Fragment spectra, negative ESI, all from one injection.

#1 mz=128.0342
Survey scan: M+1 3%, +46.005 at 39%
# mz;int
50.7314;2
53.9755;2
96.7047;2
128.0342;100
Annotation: Ion formula C5H6NO3-; adduct and structure open. A better scan would help confirm this. Retention time: 8.3 min. Energy setting: 30.

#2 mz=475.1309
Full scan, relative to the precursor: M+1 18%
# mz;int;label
71.0126;5;C3H3O2-
72.9917;1;
89.0230;1;
115.0026;22;C4H3O4-
133.0132;100;C4H5O5-
133.0378;1;
133.0488;1;
212.9915;1;
Annotation: Ion formula probably C16H27O16-. Retention time: 8.3 min. Energy setting: 30.

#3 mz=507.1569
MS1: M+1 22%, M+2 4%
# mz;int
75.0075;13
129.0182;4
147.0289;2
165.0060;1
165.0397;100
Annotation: Small ions: 75.0075 C2H3O3-. Formula candidates: C18H27N4O13-, score 0.18; C30H23N2O6-, score 0.08. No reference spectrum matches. Retention time: 8.3 min. Energy setting: 30.

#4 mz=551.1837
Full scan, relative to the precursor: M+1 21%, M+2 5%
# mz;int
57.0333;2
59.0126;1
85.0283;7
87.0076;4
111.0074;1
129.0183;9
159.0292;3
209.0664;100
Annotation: Small ions: 85.0283 C4H5O2-. Formula candidates: C20H31N4O14-, score 0.18. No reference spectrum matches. Retention time: 8.3 min. Energy setting: 30.

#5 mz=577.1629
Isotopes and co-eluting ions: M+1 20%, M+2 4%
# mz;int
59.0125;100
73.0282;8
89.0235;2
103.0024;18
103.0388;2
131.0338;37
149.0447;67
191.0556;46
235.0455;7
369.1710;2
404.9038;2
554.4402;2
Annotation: Formula candidates: C20H33O19-, score 0.79; C19H34N2O16P-, score 0.09. Under C20H33O19-: fragments: 235.0455 C8H11O8-, 191.0556 C7H11O6-, 149.0447 C5H9O5-, 131.0338 C5H7O4-, 103.0024 C3H3O4-, 73.0282 C3H5O2-, 59.0125 C2H3O2-. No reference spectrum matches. Retention time: 8.3 min. Energy setting: 30.

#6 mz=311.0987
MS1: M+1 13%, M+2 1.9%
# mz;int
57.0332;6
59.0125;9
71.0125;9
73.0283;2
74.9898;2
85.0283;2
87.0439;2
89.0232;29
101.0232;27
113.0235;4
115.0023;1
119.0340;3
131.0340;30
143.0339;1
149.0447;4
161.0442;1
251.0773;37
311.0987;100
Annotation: Neutral losses: C6H10O5 to 149.0447, C6H12O6 to 131.0340. Small ions: 113.0235 C5H5O3-, 101.0232 C4H5O3-, 89.0232 C3H5O3-, 87.0439 C4H7O2-, 85.0283 C4H5O2-, 73.0283 C3H5O2-, 71.0125 C3H3O2-, 59.0125 C2H3O2-, 57.0332 C3H5O-. Often a marker: 89.0232 (lactate); isomers are possible. Formula candidates: C12H15N4O6-, score 0.45. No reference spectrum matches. Retention time: 8.3 min. Energy setting: 30.

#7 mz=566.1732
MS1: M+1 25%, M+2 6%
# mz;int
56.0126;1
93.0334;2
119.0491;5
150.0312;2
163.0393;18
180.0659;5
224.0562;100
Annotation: No confident formula. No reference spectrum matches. Retention time: 8.3 min. Energy setting: 30.

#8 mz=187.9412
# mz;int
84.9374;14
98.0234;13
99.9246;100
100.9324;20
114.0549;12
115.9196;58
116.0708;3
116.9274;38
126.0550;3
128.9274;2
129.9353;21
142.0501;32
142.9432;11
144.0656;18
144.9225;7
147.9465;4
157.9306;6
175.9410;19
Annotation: Reads as inorganic or metal-containing ion. Retention time: 8.4 min. Energy setting: 30.

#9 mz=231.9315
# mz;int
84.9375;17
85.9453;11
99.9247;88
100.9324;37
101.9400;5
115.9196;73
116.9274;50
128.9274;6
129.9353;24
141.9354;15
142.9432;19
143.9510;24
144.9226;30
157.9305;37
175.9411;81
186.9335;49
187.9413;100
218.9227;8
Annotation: Reads as inorganic or metal-containing ion. Retention time: 8.4 min. Energy setting: 30.

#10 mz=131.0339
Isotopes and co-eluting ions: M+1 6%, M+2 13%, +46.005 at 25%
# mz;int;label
61.2408;4;
71.0127;29;C3H3O2- (C2H4O2 lost)
73.0281;100;C3H5O2- (C2H2O2 lost)
84.5016;4;
106.5600;4;
Annotation: Ion formula C5H7O4-; adduct and structure open. Retention time: 8.4 min. Energy setting: 30.

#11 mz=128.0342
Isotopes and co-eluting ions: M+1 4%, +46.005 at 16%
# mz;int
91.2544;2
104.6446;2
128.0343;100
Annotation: Ion formula probably C5H6NO3-. A better scan would help confirm this. Retention time: 8.4 min. Energy setting: 30.

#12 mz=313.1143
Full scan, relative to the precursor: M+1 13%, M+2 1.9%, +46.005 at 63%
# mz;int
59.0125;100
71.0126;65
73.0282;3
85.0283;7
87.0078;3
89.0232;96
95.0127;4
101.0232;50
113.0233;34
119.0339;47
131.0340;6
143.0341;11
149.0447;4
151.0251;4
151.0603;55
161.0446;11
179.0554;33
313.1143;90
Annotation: Neutral losses: C6H10O5 to 151.0603. Formula candidates: C11H21O10-, score 0.86; C12H17N4O6-, score 0.10. Under C11H21O10-: fragment formulas: 179.0554 C6H11O6-, 161.0446 C6H9O5-, 151.0603 C5H11O5-, 149.0447 C5H9O5-, 143.0341 C6H7O4-, 131.0340 C5H7O4-, 119.0339 C4H7O4-, 113.0233 C5H5O3-, 101.0232 C4H5O3-, 95.0127 C5H3O2-, 89.0232 C3H5O3-, 85.0283 C4H5O2-, 71.0126 C3H3O2-, 59.0125 C2H3O2-. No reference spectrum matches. Retention time: 8.4 min. Energy setting: 30.

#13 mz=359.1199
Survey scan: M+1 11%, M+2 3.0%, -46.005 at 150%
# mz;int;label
59.0125;25;C2H3O2-
71.0125;16;C3H3O2-
89.0232;30;C3H5O3-
101.0233;14;C4H5O3-
113.0233;9;C5H5O3-
119.0339;16;C4H7O4-
131.0336;1;
143.0340;4;
151.0604;18;C5H11O5-
161.0446;4;C6H9O5-
179.0554;18;C6H11O6-
214.0722;2;
214.0974;2;
313.1143;100;
Annotation: Ion formula C12H23O12-; adduct and structure open. Retention time: 8.4 min. Energy setting: 30.

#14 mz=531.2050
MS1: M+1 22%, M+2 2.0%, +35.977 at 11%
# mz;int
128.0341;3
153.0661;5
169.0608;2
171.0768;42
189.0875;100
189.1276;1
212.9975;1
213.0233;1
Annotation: Formula candidates: C19H35N2O15-, score 0.46. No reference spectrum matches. Retention time: 8.4 min. Energy setting: 30.

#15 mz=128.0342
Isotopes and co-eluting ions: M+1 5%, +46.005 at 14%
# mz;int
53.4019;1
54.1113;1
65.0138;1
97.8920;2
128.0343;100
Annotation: Ion formula probably C5H6NO3-. This ion alone may not settle the call. Retention time: 8.4 min. Energy setting: 30.

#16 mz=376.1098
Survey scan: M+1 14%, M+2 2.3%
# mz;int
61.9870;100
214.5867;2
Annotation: Ion formula probably C11H22NO13-. A better scan would help confirm this. Retention time: 8.5 min. Energy setting: 30.

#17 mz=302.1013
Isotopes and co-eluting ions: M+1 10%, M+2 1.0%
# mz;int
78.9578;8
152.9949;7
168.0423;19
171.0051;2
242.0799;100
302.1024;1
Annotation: Ion formula C9H21NO8P-; adduct and structure open. Retention time: 8.5 min. Energy setting: 30.

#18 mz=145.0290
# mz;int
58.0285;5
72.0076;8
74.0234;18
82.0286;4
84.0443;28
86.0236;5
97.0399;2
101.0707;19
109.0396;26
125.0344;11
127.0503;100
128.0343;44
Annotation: Small ions: 84.0443 C4H6NO-. No confident formula. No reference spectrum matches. The spectrum may be mixed. Retention time: 8.5 min. Energy setting: 30.

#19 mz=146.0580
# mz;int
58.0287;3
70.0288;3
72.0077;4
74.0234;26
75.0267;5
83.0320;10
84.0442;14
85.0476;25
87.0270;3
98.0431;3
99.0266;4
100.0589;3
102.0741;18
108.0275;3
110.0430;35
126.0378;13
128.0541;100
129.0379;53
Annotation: Small ions: 84.0442 C4H6NO-. No confident formula. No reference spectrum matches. The spectrum may be mixed. Retention time: 8.5 min. Energy setting: 30.

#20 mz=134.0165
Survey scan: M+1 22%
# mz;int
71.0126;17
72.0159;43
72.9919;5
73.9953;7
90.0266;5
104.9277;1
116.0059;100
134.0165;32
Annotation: Neutral losses: H2O to 116.0059. No confident formula. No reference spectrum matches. Retention time: 8.5 min. Energy setting: 30.

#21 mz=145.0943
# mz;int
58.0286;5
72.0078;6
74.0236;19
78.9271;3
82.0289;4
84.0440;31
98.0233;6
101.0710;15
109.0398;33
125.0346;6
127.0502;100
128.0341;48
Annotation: Small ions: 101.0710 C4H9N2O-. No confident formula. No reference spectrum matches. The spectrum may be mixed. Retention time: 8.5 min. Energy setting: 30.

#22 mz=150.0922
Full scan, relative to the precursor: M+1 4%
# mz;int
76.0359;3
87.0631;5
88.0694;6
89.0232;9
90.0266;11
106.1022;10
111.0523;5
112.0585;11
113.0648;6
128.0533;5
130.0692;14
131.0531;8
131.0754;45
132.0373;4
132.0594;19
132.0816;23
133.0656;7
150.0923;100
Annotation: Neutral losses: CO2 to 106.1022. Small ions: 132.0816 C9H10N-. No confident formula. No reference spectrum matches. Retention time: 8.5 min. Energy setting: 30.

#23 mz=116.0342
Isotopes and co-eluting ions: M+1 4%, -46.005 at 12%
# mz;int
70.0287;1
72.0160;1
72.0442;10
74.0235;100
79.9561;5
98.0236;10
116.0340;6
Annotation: Neutral losses: C2H2O to 74.0235, CO2 to 72.0442. Small ions: 98.0236 C4H4NO2-, 74.0235 C2H4NO2-, 72.0442 C3H6NO-. Often a marker: 74.0235 (glycinate); isomers are possible. No confident formula. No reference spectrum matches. Retention time: 8.5 min. Energy setting: 30.

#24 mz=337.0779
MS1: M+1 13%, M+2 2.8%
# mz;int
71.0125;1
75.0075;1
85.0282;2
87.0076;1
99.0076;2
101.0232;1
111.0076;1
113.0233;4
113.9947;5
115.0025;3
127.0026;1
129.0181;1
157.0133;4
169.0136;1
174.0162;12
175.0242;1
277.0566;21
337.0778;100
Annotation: Neutral losses: C6H12O6 to 157.0133. Small ions: 127.0026 C5H3O4-, 115.0025 C4H3O4-, 113.0233 C5H5O3-, 111.0076 C5H3O3-, 99.0076 C4H3O3-, 85.0282 C4H5O2-. Often a marker: 113.0233 (hexuronic acid or hexose fragment); isomers are possible. Formula candidates: C13H13N4O7-, score 0.28; C13H21O6S2-, score 0.12. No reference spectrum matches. Retention time: 8.5 min. Energy setting: 30.

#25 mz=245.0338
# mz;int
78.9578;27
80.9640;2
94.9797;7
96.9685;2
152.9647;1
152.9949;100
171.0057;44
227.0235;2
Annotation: Formula candidates: C6H15O6P2-, score 0.68. If right, neutral C6H16O6P2, [M-H]-. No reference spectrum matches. The spectrum may be mixed. Retention time: 8.5 min. Energy setting: 30.

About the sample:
Source: Arabidopsis thaliana
MS platform: Thermo Q Exactive HF hybrid Orbitrap
Material: plant tissue
Method: HILIC amide, negative mode
Study: Arabidopsis Nit1 knockout metabolomics
